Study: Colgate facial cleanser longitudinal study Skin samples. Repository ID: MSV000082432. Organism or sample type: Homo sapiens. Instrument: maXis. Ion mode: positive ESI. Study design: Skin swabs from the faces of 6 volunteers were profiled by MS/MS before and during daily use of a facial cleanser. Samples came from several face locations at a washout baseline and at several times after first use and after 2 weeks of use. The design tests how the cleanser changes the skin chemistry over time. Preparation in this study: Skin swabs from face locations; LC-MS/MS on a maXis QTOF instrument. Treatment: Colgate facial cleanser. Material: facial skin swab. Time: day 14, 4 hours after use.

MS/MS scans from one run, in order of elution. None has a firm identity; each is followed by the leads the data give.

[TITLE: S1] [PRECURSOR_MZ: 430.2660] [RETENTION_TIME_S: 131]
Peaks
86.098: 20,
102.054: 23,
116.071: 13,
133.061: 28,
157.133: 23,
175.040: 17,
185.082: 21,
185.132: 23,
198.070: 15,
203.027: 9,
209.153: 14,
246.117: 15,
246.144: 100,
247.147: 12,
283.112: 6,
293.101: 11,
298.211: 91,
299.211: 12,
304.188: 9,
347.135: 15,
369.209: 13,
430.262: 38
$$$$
Low-mass fragments fit 116.071 C5H10NO2+, 102.054 C4H8NO2+. No formula scored well. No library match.

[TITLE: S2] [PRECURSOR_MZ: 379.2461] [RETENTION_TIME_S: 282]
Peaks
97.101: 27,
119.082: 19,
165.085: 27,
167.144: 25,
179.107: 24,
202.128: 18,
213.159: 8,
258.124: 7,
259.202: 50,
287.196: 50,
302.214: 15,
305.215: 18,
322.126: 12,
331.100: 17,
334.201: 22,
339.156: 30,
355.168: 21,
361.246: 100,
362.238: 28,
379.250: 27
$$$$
Best ion formula, uncertain: C22H35O5+. This scan alone may not settle the call. Much of the strong signal is not assigned to this ion.

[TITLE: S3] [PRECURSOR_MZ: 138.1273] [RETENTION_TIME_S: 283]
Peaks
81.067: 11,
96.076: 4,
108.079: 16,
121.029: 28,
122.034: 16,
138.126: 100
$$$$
The ion is C9H16N+.

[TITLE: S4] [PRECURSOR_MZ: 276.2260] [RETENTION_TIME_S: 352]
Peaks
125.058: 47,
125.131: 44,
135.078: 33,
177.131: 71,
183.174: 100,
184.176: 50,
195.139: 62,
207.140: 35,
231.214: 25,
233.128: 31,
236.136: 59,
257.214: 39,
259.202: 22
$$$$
Best ion formula, uncertain: C15H31O4+. The selected precursor is its M+1 isotope peak.

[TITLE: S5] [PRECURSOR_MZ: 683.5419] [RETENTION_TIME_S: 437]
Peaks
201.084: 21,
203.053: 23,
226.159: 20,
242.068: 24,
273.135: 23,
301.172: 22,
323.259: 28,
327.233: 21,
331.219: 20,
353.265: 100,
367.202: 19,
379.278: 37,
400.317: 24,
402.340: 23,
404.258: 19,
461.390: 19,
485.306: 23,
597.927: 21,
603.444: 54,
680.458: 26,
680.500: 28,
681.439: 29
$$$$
Best ion formula, uncertain: C38H76NaO8+. This ion alone may not settle the call. Much of the strong signal is not assigned to this ion.

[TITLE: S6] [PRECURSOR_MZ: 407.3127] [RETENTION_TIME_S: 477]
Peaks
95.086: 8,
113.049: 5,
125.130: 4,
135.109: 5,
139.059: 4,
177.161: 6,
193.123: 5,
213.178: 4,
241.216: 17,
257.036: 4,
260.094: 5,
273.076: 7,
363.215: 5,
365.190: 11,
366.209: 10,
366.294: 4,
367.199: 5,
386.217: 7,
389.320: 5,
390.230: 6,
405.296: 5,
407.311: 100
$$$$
Low-mass fragments fit 95.086 C7H11+. No formula scored well. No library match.

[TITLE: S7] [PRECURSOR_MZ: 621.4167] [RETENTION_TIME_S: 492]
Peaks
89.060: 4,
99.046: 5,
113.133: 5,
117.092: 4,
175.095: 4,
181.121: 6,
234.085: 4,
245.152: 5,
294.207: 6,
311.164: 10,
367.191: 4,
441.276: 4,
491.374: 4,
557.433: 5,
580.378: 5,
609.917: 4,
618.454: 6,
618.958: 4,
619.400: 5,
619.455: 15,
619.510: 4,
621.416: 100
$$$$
Low-mass fragments fit 113.133 C8H17+, 89.060 C4H9O2+. Possible markers: 89.060 (polyethylene glycol unit). No formula scored well. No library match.

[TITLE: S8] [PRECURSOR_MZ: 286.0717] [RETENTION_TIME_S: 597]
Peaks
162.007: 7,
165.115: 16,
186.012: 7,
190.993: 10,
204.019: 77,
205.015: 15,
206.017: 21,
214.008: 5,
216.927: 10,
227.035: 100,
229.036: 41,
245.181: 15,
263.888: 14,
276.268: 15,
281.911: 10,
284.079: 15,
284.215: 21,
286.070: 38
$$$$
Tentative formulas, best first: C15H12NO5+ (39% of fragment height). Top candidate: [M+H]+ of C15H11NO5. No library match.
